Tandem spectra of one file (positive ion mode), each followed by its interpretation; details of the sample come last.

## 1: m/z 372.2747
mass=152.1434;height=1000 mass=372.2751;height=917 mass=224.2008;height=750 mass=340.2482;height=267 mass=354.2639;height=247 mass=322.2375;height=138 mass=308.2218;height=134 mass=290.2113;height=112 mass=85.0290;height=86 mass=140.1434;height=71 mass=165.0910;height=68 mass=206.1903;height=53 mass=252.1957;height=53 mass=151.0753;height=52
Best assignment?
Likely formula C20H37NO5 ([M+H]+, ion C20H38NO5+). Retention 413 s.

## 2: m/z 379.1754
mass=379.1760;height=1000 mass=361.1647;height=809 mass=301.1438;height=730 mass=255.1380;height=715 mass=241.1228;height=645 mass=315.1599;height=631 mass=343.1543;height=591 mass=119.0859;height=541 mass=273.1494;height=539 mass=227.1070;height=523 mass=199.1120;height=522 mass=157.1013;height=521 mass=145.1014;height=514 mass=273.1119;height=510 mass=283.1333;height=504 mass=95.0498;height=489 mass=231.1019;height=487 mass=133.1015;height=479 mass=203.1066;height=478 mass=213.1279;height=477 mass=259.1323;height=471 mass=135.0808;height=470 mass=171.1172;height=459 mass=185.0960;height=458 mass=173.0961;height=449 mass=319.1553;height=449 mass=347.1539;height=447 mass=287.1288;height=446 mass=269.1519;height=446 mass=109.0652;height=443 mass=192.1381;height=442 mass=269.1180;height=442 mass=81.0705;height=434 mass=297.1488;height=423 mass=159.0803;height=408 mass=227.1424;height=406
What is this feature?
Likely formula C20H26O7 ([M+H]+, ion C20H27O7+). Estimated probability 0.88. Retention 405 s.
Peak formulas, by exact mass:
- 379.1760 = C20H27O7+ (precursor)
- 319.1553 = C18H23O5+
- 315.1599 = C19H23O4+
- 301.1438 = C18H21O4+
- 297.1488 = C19H21O3+
- 287.1288 = C17H19O4+
- 283.1333 = C18H19O3+
- 273.1494 = C17H21O3+
- 269.1180 = C17H17O3+
- 241.1228 = C16H17O2+
- 231.1019 = C14H15O3+
- 227.1070 = C15H15O2+
- 213.1279 = C15H17O+
- 203.1066 = C13H15O2+
- 199.1120 = C14H15O+
- 185.0960 = C13H13O+
- 173.0961 = C12H13O+
- 171.1172 = C13H15+
- 159.0803 = C11H11O+
- 157.1013 = C12H13+
- 135.0808 = C9H11O+
- 119.0859 = C9H11+
- 109.0652 = C7H9O+
- 95.0498 = C6H7O+
- 81.0705 = C6H9+

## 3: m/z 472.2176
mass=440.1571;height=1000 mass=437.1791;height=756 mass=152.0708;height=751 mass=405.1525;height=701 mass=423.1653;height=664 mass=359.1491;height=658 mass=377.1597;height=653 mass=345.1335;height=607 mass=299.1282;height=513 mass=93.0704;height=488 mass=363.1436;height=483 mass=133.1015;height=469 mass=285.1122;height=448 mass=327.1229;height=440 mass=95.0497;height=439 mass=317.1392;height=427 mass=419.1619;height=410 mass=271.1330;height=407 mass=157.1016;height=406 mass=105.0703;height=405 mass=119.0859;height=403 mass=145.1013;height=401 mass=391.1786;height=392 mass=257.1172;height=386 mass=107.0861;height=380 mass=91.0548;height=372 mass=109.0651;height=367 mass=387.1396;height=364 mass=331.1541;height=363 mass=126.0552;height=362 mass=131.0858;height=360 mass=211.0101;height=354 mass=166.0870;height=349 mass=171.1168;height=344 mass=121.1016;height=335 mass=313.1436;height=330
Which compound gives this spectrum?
Composition C22H34NO10+; not identified further. Retention 415 s.

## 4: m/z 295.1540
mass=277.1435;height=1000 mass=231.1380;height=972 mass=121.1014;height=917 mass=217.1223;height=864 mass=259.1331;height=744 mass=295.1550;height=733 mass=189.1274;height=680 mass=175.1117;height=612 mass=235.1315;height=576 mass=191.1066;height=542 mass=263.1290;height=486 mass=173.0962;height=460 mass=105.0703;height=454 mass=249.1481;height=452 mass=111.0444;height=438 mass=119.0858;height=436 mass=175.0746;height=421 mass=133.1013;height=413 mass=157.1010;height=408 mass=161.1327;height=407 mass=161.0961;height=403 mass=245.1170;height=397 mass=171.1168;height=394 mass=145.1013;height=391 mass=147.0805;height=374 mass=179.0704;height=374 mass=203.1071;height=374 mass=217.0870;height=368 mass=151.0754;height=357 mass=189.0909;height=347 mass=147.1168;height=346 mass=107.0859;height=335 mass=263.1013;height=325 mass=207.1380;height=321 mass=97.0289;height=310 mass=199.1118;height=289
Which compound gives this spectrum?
Likely formula C16H22O5 ([M+H]+, ion C16H23O5+). Estimated probability 0.96. Retention 414 s.
Peak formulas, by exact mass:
- 295.1550 = C16H23O5+ (precursor)
- 263.1290 = C15H19O4+
- 259.1331 = C16H19O3+
- 231.1380 = C15H19O2+
- 217.1223 = C14H17O2+
- 217.0870 = C13H13O3+
- 207.1380 = C13H19O2+
- 203.1071 = C13H15O2+
- 199.1118 = C14H15O+
- 191.1066 = C12H15O2+
- 189.1274 = C13H17O+
- 189.0909 = C12H13O2+
- 179.0704 = C10H11O3+
- 175.1117 = C12H15O+
- 173.0962 = C12H13O+
- 171.1168 = C13H15+
- 161.1327 = C12H17+
- 161.0961 = C11H13O+
- 157.1010 = C12H13+
- 151.0754 = C9H11O2+
- 147.1168 = C11H15+
- 147.0805 = C10H11O+
- 121.1014 = C9H13+
- 119.0858 = C9H11+
- 111.0444 = C6H7O2+
- 107.0859 = C8H11+
- 105.0703 = C8H9+
- 97.0289 = C5H5O2+

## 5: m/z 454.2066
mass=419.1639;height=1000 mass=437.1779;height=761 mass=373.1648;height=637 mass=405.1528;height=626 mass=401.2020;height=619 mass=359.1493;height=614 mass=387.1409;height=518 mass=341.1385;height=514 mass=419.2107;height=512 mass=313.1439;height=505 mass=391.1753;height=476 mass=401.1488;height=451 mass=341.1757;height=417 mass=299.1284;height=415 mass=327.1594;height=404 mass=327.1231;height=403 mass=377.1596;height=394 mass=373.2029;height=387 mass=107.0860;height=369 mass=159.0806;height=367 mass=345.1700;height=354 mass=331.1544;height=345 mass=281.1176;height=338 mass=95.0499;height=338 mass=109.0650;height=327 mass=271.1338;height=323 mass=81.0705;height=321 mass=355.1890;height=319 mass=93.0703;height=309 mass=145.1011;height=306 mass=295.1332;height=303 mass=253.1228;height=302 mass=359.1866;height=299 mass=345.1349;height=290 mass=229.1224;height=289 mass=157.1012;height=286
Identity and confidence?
Composition C22H32NO9+; not identified further. This scan alone may not settle the call. Retention 406 s.

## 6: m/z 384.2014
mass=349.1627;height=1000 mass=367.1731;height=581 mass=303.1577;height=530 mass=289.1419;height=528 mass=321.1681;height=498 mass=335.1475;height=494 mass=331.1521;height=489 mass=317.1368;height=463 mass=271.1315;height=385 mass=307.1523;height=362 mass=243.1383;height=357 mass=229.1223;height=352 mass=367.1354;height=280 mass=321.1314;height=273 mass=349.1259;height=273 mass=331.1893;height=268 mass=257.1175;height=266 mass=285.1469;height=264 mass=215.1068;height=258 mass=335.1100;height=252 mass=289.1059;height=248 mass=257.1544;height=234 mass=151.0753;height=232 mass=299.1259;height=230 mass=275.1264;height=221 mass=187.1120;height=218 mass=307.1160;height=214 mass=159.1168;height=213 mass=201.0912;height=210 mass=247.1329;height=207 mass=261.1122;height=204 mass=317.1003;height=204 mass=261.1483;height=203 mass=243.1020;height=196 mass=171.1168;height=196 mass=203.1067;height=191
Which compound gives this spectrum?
Best ion formula, uncertain: C19H30NO7+. This ion alone may not settle the call. Retention 414 s.

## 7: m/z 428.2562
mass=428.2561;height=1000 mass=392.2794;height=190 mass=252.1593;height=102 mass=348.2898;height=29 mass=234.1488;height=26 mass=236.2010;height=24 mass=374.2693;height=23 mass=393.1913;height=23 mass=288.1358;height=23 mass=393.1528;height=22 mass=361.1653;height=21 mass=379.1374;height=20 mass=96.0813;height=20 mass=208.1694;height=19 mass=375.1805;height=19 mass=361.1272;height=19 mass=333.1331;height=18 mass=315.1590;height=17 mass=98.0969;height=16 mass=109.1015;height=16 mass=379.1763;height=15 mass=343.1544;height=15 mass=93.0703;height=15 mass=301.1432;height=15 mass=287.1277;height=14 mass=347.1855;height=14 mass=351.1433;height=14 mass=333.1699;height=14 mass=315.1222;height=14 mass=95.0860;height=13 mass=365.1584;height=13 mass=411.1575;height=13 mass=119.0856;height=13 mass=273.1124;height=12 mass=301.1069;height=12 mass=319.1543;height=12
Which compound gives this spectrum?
Low-mass fragments fit 119.0856 C9H11+, 109.1015 C8H13+, 98.0969 C6H12N+, 96.0813 C6H10N+, 95.0860 C7H11+, 93.0703 C7H9+. Retention 417 s.

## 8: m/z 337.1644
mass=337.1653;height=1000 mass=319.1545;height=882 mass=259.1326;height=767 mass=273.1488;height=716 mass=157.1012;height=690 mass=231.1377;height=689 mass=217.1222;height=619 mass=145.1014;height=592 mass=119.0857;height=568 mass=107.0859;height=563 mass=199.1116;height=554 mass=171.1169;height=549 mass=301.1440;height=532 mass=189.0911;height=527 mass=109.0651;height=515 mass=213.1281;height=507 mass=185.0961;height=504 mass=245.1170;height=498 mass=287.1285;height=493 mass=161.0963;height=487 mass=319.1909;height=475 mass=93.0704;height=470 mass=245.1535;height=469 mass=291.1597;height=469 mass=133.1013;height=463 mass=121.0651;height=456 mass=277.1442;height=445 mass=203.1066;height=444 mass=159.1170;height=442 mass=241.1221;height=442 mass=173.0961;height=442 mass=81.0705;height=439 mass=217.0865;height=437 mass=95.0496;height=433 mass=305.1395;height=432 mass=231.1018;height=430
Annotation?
Likely formula C18H24O6 ([M+H]+, ion C18H25O6+). Estimated probability 0.89. Retention 414 s.
Peak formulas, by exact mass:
- 337.1653 = C18H25O6+ (precursor)
- 319.1545 = C18H23O5+
- 305.1395 = C17H21O5+
- 301.1440 = C18H21O4+
- 291.1597 = C17H23O4+
- 287.1285 = C17H19O4+
- 277.1442 = C16H21O4+
- 273.1488 = C17H21O3+
- 231.1018 = C14H15O3+
- 217.1222 = C14H17O2+
- 217.0865 = C13H13O3+
- 213.1281 = C15H17O+
- 203.1066 = C13H15O2+
- 199.1116 = C14H15O+
- 189.0911 = C12H13O2+
- 185.0961 = C13H13O+
- 173.0961 = C12H13O+
- 171.1169 = C13H15+
- 161.0963 = C11H13O+
- 159.1170 = C12H15+
- 157.1012 = C12H13+
- 121.0651 = C8H9O+
- 119.0857 = C9H11+
- 109.0651 = C7H9O+
- 107.0859 = C8H11+
- 95.0496 = C6H7O+
- 93.0704 = C7H9+
- 81.0705 = C6H9+

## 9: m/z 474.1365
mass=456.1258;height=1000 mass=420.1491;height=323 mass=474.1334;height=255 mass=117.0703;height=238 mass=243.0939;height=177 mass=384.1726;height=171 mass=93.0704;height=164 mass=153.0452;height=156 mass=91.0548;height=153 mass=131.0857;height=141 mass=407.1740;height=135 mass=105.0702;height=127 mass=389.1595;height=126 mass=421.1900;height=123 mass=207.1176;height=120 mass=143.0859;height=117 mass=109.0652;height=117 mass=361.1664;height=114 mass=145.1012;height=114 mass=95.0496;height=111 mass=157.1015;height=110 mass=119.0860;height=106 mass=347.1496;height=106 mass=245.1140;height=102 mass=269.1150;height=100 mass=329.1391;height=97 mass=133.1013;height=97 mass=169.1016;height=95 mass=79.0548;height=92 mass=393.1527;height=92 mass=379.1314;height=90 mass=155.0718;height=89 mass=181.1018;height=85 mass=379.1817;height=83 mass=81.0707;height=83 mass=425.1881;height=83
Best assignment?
Low-mass fragments fit 169.1016 C13H13+, 157.1015 C12H13+, 143.0859 C11H11+, 131.0857 C10H11+, 119.0860 C9H11+, 117.0703 C9H9+, 109.0652 C7H9O+, 105.0702 C8H9+, 95.0496 C6H7O+, 93.0704 C7H9+, 91.0548 C7H7+, 81.0707 C6H9+, 79.0548 C6H7+. Often a marker: 91.0548 (benzyl or tropylium); isomers are possible. Retention 409 s.

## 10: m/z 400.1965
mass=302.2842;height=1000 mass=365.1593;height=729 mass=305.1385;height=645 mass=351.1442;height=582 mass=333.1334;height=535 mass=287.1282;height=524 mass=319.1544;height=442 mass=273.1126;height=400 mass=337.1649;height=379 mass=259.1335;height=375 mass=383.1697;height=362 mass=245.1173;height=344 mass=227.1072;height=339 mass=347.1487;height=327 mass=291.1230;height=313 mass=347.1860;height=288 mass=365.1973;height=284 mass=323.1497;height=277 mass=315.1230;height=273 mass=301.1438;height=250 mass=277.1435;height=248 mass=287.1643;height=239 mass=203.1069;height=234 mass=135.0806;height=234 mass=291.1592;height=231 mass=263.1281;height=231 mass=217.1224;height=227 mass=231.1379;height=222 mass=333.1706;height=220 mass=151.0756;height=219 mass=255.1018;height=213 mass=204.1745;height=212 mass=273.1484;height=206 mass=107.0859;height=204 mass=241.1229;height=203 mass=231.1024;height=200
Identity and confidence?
Composition C19H30NO8+; not identified further. Retention 411 s.

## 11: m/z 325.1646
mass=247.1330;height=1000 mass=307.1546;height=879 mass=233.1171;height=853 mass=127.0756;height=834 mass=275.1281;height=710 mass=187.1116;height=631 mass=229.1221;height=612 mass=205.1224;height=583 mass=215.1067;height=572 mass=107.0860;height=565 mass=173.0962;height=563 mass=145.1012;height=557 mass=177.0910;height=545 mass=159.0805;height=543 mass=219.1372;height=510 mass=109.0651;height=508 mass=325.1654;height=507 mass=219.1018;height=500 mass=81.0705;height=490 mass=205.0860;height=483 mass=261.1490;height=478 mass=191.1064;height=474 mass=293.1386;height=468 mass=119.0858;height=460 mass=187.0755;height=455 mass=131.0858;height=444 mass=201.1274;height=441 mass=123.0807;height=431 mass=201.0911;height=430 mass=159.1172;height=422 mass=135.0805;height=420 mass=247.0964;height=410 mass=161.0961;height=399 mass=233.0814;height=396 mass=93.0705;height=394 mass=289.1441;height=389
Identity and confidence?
Likely formula C17H24O6 ([M+H]+, ion C17H25O6+). Estimated probability 0.76. Retention 415 s.
Peak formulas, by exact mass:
- 325.1654 = C17H25O6+ (precursor)
- 307.1546 = C17H23O5+
- 293.1386 = C16H21O5+
- 289.1441 = C17H21O4+
- 275.1281 = C16H19O4+
- 261.1490 = C16H21O3+
- 247.1330 = C15H19O3+
- 219.1018 = C13H15O3+
- 215.1067 = C14H15O2+
- 205.1224 = C13H17O2+
- 205.0860 = C12H13O3+
- 201.1274 = C14H17O+
- 187.1116 = C13H15O+
- 177.0910 = C11H13O2+
- 173.0962 = C12H13O+
- 161.0961 = C11H13O+
- 159.1172 = C12H15+
- 159.0805 = C11H11O+
- 135.0805 = C9H11O+
- 131.0858 = C10H11+
- 127.0756 = C7H11O2+
- 123.0807 = C8H11O+
- 119.0858 = C9H11+
- 109.0651 = C7H9O+
- 107.0860 = C8H11+
- 93.0705 = C7H9+
- 81.0705 = C6H9+

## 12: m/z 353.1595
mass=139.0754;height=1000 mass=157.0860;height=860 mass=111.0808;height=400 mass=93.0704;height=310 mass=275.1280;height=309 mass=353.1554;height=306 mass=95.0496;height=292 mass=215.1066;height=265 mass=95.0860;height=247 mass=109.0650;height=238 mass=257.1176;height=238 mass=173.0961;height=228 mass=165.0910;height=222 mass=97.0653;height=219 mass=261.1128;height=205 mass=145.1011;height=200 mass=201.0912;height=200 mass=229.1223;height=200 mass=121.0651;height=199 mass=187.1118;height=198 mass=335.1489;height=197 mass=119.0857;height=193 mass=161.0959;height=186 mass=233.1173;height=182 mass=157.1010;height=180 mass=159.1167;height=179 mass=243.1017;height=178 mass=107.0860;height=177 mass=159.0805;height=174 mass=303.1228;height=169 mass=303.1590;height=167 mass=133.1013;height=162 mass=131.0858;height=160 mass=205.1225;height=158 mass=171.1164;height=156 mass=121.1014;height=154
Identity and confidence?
Likely formula C18H24O7 ([M+H]+, ion C18H25O7+). Estimated probability 0.84. Retention 419 s.
Peak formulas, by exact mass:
- 275.1280 = C16H19O4+
- 261.1128 = C15H17O4+
- 257.1176 = C16H17O3+
- 243.1017 = C15H15O3+
- 233.1173 = C14H17O3+
- 215.1066 = C14H15O2+
- 205.1225 = C13H17O2+
- 201.0912 = C13H13O2+
- 187.1118 = C13H15O+
- 173.0961 = C12H13O+
- 165.0910 = C10H13O2+
- 161.0959 = C11H13O+
- 159.1167 = C12H15+
- 159.0805 = C11H11O+
- 157.1010 = C12H13+
- 157.0860 = C8H13O3+
- 139.0754 = C8H11O2+
- 131.0858 = C10H11+
- 121.1014 = C9H13+
- 121.0651 = C8H9O+
- 119.0857 = C9H11+
- 111.0808 = C7H11O+
- 109.0650 = C7H9O+
- 107.0860 = C8H11+
- 97.0653 = C6H9O+
- 95.0860 = C7H11+
- 95.0496 = C6H7O+
- 93.0704 = C7H9+

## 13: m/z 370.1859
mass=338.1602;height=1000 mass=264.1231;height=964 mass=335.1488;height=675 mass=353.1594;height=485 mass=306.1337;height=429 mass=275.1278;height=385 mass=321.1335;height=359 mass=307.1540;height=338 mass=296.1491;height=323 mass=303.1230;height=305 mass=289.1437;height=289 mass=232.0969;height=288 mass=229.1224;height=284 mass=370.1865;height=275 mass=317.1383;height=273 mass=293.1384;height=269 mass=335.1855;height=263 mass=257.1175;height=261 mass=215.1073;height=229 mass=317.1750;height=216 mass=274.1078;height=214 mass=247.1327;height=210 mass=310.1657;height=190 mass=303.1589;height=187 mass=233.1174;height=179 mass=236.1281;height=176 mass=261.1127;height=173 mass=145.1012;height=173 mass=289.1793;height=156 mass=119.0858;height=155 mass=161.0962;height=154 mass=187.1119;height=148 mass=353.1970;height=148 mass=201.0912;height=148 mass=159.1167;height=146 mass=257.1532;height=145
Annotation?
Composition C18H28NO7+; not identified further. Retention 407 s.

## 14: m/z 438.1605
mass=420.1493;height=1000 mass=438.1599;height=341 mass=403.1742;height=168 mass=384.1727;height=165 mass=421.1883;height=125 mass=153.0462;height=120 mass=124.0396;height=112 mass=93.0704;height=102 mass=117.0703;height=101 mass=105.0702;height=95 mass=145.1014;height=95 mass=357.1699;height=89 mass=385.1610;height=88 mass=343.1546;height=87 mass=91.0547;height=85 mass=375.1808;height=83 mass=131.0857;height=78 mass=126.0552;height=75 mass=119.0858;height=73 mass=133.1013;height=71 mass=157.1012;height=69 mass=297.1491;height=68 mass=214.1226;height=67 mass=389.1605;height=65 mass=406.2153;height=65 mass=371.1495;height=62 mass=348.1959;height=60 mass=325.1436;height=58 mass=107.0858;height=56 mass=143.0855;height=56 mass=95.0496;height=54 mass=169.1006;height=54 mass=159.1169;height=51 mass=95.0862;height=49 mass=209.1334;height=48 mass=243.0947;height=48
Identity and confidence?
Low-mass fragments fit 131.0857 C10H11+, 126.0552 C6H8NO2+, 124.0396 C6H6NO2+, 119.0858 C9H11+, 117.0703 C9H9+, 107.0858 C8H11+, 105.0702 C8H9+, 95.0496 C6H7O+, 93.0704 C7H9+, 91.0547 C7H7+. Retention 411 s.

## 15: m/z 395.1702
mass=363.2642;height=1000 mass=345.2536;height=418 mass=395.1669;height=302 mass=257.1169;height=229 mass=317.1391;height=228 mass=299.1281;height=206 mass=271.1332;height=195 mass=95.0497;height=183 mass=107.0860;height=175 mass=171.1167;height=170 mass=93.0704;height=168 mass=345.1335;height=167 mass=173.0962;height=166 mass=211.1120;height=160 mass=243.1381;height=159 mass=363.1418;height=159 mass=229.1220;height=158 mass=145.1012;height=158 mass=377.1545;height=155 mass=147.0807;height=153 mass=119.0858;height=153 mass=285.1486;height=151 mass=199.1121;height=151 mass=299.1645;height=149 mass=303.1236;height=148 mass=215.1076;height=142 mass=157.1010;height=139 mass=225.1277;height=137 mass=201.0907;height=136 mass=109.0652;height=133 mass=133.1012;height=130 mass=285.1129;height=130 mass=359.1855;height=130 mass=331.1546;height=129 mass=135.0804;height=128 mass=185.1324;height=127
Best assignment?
Likely formula C20H26O8 ([M+H]+, ion C20H27O8+). Estimated probability 0.94. Retention 412 s.
Peak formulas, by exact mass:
- 331.1546 = C19H23O5+
- 317.1391 = C18H21O5+
- 303.1236 = C17H19O5+
- 299.1645 = C19H23O3+
- 299.1281 = C18H19O4+
- 285.1129 = C17H17O4+
- 271.1332 = C17H19O3+
- 243.1381 = C16H19O2+
- 225.1277 = C16H17O+
- 215.1076 = C14H15O2+
- 211.1120 = C15H15O+
- 199.1121 = C14H15O+
- 185.1324 = C14H17+
- 173.0962 = C12H13O+
- 171.1167 = C13H15+
- 157.1010 = C12H13+
- 147.0807 = C10H11O+
- 135.0804 = C9H11O+
- 119.0858 = C9H11+
- 109.0652 = C7H9O+
- 107.0860 = C8H11+
- 95.0497 = C6H7O+
- 93.0704 = C7H9+

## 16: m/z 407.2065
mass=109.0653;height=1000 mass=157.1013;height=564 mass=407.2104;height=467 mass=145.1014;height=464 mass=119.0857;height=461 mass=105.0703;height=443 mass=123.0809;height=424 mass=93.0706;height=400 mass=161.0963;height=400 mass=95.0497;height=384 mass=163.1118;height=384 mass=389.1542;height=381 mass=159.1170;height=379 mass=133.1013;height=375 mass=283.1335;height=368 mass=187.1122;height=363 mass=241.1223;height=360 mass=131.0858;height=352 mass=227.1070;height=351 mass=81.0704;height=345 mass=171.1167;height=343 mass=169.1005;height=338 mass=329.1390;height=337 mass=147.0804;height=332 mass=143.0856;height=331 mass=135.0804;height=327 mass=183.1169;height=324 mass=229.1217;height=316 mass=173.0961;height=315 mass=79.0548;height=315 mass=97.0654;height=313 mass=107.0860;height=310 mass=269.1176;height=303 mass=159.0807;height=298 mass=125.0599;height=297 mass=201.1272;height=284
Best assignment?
Likely formula C22H30O7 ([M+H]+, ion C22H31O7+). Estimated probability 0.83. Retention 410 s.
Peak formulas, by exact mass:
- 407.2104 = C22H31O7+ (precursor)
- 329.1390 = C19H21O5+
- 227.1070 = C15H15O2+
- 201.1272 = C14H17O+
- 187.1122 = C13H15O+
- 183.1169 = C14H15+
- 173.0961 = C12H13O+
- 171.1167 = C13H15+
- 163.1118 = C11H15O+
- 161.0963 = C11H13O+
- 159.1170 = C12H15+
- 159.0807 = C11H11O+
- 157.1013 = C12H13+
- 147.0804 = C10H11O+
- 143.0856 = C11H11+
- 135.0804 = C9H11O+
- 131.0858 = C10H11+
- 125.0599 = C7H9O2+
- 123.0809 = C8H11O+
- 119.0857 = C9H11+
- 109.0653 = C7H9O+
- 107.0860 = C8H11+
- 105.0703 = C8H9+
- 97.0654 = C6H9O+
- 95.0497 = C6H7O+
- 93.0706 = C7H9+
- 81.0704 = C6H9+
- 79.0548 = C6H7+

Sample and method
Source given for the study: environmental samples
MS platform: Q Exactive
Preparation in this study: Seawater dissolved organic matter extracted by solid-phase extraction on PPL cartridges; analysed by LC-MS on a Q Exactive.
Setting: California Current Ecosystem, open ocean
Extract: solid-phase extraction, PPL cartridge
Material: seawater dissolved organic matter
Study: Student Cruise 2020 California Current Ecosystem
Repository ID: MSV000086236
